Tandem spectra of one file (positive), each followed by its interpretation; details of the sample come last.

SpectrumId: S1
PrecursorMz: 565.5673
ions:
  565.5624: 8.7  # precursor
  563.3776: 3.2
  328.3436: 3.5
  327.3385: 22.4  # C20H43N2O+
  312.3176: 4.1
  311.3140: 20.1
  310.3115: 81.9  # C20H40NO+
  309.3249: 15.2
  300.3101: 4.5
  299.3047: 23.1
  283.2865: 16.6
  282.2799: 100.0  # C18H36NO+
  281.2926: 12.6
Call: Tentatively N-[2-(hexadecanoylamino)ethyl]octadecanamide, CCCCCCCCCCCCCCCCCC(=O)NCCNC(=O)CCCCCCCCCCCCCCC or a related isomer (C36H72N2O2, [M+H]+). Class: Fatty Acyls. Elutes at 13.0 min.
Chance of each structure for C36H72N2O2 [M+H]+: 0.56 N-[2-(hexadecanoylamino)ethyl]octadecanamide, CCCCCCCCCCCCCCCCCC(=O)NCCNC(=O)CCCCCCCCCCCCCCC | 0.44 none of these

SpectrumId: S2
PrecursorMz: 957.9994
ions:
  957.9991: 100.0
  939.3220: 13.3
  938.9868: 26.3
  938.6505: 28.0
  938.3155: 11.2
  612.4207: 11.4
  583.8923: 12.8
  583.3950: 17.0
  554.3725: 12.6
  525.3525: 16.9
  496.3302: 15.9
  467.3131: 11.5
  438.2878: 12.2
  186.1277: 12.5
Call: Formula: undetermined. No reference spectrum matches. Elutes at 12.3 min.

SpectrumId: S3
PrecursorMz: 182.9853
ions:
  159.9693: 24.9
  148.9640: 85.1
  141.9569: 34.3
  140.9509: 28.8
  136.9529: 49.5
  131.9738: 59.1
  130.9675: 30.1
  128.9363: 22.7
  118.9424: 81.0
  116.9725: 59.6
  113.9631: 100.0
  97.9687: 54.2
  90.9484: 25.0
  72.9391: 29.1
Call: Likely inorganic or metal-containing ion. Elutes at 13.4 min.

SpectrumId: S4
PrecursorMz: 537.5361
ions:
  537.5355: 3.1  # precursor
  300.3086: 4.8
  299.3060: 19.8  # C18H39N2O+
  283.2831: 18.1
  282.2797: 100.0  # C18H36NO+
  281.2966: 15.5  # C18H37N2+
Call: Tentatively N-[2-(hexadecanoylamino)ethyl]hexadecanamide, CCCCCCCCCCCCCCCC(=O)NCCNC(=O)CCCCCCCCCCCCCCC or a related isomer (C34H68N2O2, [M+H]+). Class: Fatty Acyls. Elutes at 11.9 min.
Chance of each structure for C34H68N2O2 [M+H]+: 0.68 N-[2-(hexadecanoylamino)ethyl]hexadecanamide, CCCCCCCCCCCCCCCC(=O)NCCNC(=O)CCCCCCCCCCCCCCC | 0.32 none of these

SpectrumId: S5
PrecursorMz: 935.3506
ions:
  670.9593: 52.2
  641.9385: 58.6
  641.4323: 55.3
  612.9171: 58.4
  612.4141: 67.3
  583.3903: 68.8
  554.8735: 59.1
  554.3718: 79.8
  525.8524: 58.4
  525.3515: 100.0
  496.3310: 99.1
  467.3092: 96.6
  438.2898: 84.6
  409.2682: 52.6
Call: Formula: undetermined. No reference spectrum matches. Elutes at 12.3 min.

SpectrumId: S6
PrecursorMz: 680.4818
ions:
  677.4121: 13.0
  665.4448: 11.6
  664.4653: 28.0
  663.4555: 72.3  # C42H64O4P+ (loss of NH3)
  609.4047: 11.7
  608.3965: 44.1
  607.3943: 97.5  # C38H56O4P+ (loss of C4H11N)
  552.3279: 36.6
  551.3275: 94.5  # C34H48O4P+
  497.2717: 8.0
  496.2695: 35.7
  495.2678: 100.0  # C30H40O4P+
  439.2025: 12.7  # C26H32O4P+
  158.9653: 8.8
Call: [M+NH4]+ of C42H63O4P, probably Tris(2,4-di-tert-butylphenyl)phosphate, CC(C)(C)c1ccc(OP(=O)(Oc2ccc(C(C)(C)C)cc2C(C)(C)C)Oc2ccc(C(C)(C)C)cc2C(C)(C)C)c(C(C)(C)C)c1. Class: Organic phosphoric acids and derivatives. Elutes at 11.8 min.
Chance of each structure for C42H63O4P [M+NH4]+: 0.80 Tris(2,4-di-tert-butylphenyl)phosphate, CC(C)(C)c1ccc(OP(=O)(Oc2ccc(C(C)(C)C)cc2C(C)(C)C)Oc2ccc(C(C)(C)C)cc2C(C)(C)C)c(C(C)(C)C)c1 | 0.20 none of these

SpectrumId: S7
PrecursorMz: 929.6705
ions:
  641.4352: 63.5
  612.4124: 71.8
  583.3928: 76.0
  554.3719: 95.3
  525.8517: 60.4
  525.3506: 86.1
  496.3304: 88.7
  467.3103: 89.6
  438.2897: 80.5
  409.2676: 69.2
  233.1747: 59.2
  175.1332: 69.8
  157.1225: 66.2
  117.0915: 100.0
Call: Fragments with one fitting formula: 157.1225 C9H17O2+, 117.0915 C6H13O2+. Formula: undetermined. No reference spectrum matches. Elutes at 11.8 min.

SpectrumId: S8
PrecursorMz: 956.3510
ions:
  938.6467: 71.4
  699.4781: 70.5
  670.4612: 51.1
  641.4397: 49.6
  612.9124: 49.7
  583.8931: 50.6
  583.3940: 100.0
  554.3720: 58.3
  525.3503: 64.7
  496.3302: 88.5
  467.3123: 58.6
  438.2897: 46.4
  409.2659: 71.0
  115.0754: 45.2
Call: Fragments with one fitting formula: 115.0754 C6H11O2+. Formula: undetermined. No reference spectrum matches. Elutes at 12.5 min.

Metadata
Source given for the study: food metagenome
Mass spectrometer: maXis
Study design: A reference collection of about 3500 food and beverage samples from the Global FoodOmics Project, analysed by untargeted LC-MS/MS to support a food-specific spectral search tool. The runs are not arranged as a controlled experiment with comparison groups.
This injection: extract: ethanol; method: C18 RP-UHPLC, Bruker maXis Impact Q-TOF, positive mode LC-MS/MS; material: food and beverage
Dataset: Global Foodomics dataset 3500
Keywords: food
